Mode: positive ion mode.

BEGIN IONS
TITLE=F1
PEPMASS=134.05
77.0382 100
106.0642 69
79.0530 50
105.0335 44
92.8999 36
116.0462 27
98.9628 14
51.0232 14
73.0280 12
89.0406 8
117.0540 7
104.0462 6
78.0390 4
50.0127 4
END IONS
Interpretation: Reads as inorganic or metal-containing ion. A better scan would help confirm this. Retention 293 s.

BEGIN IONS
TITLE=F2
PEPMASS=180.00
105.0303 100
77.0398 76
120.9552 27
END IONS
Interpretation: Reads as inorganic or metal-containing ion. A better scan would help confirm this. Retention 295 s.

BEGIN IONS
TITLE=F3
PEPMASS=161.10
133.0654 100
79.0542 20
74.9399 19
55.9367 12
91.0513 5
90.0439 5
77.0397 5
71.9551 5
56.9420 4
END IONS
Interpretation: Reads as inorganic or metal-containing ion. A better scan would help confirm this. Retention 294 s.

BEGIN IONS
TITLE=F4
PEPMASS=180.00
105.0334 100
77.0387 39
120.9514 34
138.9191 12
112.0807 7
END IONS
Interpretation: Reads as inorganic or metal-containing ion. A better scan would help confirm this. Retention 292 s.

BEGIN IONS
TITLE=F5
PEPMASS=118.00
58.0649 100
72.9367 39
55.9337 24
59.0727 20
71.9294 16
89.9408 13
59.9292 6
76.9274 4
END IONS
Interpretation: Reads as inorganic or metal-containing ion. Retention 292 s.

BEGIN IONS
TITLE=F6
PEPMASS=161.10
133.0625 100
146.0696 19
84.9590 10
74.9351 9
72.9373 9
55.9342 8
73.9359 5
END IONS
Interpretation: Reads as inorganic or metal-containing ion. A better scan would help confirm this. Retention 291 s.

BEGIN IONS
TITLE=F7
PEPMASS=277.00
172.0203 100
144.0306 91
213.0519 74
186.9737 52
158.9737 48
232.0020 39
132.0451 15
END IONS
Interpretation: Reads as inorganic or metal-containing ion. A better scan would help confirm this. Retention 294 s.

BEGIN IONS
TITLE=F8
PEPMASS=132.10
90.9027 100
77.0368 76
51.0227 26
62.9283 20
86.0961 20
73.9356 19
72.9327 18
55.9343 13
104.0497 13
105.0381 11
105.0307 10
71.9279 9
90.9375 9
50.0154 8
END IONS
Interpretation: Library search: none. No confident formula. Low-mass fragments fit 86.0961 C5H12N+. The spectrum may be mixed. Retention 294 s.

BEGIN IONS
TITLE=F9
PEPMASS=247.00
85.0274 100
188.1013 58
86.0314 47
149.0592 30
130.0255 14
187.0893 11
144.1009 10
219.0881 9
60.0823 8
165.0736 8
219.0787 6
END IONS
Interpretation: Reads as inorganic or metal-containing ion. A better scan would help confirm this. Retention 292 s.

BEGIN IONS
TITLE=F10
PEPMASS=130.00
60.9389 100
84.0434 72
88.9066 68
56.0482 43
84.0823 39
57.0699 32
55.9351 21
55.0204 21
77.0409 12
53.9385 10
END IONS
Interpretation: Reads as inorganic or metal-containing ion. Retention 295 s.

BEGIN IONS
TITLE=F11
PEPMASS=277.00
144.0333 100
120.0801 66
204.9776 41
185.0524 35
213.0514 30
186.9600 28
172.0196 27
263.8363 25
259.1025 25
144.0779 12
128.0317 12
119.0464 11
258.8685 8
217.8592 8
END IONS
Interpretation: Reads as inorganic or metal-containing ion. A better scan would help confirm this. Retention 292 s.

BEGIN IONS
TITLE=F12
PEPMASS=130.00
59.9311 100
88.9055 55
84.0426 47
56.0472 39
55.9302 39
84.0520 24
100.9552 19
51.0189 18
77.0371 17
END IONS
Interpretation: Reads as inorganic or metal-containing ion. Retention 292 s.

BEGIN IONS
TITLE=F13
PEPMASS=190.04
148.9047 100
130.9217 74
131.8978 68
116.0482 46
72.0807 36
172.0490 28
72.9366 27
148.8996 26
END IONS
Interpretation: Reads as inorganic or metal-containing ion. A better scan would help confirm this. Retention 293 s.

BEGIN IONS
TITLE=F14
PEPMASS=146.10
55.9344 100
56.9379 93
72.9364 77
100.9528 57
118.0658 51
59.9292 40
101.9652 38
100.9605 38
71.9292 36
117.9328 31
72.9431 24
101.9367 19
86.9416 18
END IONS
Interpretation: Reads as inorganic or metal-containing ion. Retention 291 s.

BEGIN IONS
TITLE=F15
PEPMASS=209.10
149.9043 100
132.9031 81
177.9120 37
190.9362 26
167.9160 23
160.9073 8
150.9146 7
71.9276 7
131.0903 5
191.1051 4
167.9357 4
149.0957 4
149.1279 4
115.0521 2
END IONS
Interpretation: Reads as inorganic or metal-containing ion. Retention 295 s.

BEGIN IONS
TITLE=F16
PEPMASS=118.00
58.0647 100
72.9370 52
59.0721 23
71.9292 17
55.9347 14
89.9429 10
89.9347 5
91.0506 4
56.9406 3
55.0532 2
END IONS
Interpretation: Reads as inorganic or metal-containing ion. Retention 294 s.

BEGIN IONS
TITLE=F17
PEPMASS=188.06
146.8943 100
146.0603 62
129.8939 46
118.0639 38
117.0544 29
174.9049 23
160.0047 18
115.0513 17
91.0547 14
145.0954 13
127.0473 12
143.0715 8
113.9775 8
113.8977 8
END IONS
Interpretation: Reads as inorganic or metal-containing ion. A better scan would help confirm this. Retention 291 s.

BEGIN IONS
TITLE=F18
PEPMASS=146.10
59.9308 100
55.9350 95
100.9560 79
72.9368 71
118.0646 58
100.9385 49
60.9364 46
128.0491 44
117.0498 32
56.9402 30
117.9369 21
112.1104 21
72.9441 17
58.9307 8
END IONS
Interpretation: Reads as inorganic or metal-containing ion. Retention 294 s.

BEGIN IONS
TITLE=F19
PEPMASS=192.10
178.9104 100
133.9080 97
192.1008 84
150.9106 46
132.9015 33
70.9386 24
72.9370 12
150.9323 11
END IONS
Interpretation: Reads as inorganic or metal-containing ion. Retention 291 s.

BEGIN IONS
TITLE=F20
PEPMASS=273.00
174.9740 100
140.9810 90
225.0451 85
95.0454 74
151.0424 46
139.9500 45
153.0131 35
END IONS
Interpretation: Reads as inorganic or metal-containing ion. A better scan would help confirm this. Retention 293 s.

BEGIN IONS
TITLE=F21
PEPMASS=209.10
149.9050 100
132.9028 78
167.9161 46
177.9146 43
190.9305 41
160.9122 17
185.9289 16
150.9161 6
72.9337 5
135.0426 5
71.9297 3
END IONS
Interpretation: Reads as inorganic or metal-containing ion. Retention 292 s.

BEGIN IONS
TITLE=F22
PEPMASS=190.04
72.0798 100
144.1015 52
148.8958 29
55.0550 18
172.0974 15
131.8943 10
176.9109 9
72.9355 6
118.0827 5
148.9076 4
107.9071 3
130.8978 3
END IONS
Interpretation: Reads as inorganic or metal-containing ion. A better scan would help confirm this. Retention 291 s.

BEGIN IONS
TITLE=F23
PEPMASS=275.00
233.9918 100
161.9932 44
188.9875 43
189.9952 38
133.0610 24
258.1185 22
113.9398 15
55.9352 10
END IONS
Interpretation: Reads as inorganic or metal-containing ion. A better scan would help confirm this. Retention 293 s.

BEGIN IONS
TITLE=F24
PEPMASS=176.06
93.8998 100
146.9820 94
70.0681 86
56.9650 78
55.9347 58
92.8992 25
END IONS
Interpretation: Reads as inorganic or metal-containing ion. A better scan would help confirm this. Retention 290 s.

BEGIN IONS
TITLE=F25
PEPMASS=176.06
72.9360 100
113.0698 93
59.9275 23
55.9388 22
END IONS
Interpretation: Reads as inorganic or metal-containing ion. A better scan would help confirm this. Retention 293 s.

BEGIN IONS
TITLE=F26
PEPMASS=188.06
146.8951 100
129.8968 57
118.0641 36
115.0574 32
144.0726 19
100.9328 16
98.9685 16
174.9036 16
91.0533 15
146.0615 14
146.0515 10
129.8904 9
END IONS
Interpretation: Reads as inorganic or metal-containing ion. A better scan would help confirm this. Retention 293 s.

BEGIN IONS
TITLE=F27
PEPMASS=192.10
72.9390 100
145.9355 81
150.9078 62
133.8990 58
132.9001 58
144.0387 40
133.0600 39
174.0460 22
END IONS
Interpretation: Reads as inorganic or metal-containing ion. A better scan would help confirm this. The spectrum may be mixed. Retention 294 s.

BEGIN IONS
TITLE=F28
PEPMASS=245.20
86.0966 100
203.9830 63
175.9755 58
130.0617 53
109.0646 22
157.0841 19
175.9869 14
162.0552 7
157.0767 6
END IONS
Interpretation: Reads as inorganic or metal-containing ion. A better scan would help confirm this. Retention 292 s.

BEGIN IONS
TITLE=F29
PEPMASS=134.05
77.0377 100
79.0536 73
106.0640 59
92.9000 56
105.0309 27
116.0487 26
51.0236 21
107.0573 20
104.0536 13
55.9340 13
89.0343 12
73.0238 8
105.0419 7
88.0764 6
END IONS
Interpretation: Reads as inorganic or metal-containing ion. A better scan would help confirm this. Retention 291 s.

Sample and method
Source: Mus musculus
Instrument: ABI Sciex 5600 TripleTOF
Study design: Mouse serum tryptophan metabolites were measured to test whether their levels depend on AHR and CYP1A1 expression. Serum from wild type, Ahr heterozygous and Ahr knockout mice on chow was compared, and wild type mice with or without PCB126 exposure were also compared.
Run details: genotype: wild type; material: serum; treatment: none (chow diet); chromatography: Reversed phase; ACQUITY UPLC BEH C18 (100 x 2.1mm,1.7um)
Title: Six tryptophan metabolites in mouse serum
